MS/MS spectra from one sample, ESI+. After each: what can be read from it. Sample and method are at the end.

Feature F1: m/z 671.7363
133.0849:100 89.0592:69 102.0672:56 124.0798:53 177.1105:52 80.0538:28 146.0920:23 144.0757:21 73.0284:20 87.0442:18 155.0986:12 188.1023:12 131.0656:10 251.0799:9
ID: Low-mass fragments fit 89.0592 C4H9O2+. No confident formula. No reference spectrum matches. tR 4.9 min.

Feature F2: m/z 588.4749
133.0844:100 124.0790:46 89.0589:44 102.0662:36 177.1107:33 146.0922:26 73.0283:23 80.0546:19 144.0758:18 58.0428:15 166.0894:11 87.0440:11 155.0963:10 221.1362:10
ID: Low-mass fragments fit 89.0589 C4H9O2+, 73.0283 C3H5O2+. No confident formula. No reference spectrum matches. tR 5.0 min.

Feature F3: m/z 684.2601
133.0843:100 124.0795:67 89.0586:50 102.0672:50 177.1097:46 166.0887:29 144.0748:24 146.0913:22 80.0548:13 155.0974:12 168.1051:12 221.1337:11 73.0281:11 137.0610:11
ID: Low-mass fragments fit 89.0586 C4H9O2+, 73.0281 C3H5O2+. No confident formula. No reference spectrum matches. tR 5.0 min.

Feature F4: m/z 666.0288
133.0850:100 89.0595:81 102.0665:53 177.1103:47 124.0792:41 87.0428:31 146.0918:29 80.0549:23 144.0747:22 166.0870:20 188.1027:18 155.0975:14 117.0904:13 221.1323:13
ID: Low-mass fragments fit 117.0904 C6H13O2+. No confident formula. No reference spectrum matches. tR 5.0 min.

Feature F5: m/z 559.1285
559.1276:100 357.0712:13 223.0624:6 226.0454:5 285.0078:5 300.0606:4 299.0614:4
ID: Reads as siloxane background ion. This scan alone may not settle the call. tR 8.2 min.

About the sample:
Source: Homo sapiens
Acquired on: impact
This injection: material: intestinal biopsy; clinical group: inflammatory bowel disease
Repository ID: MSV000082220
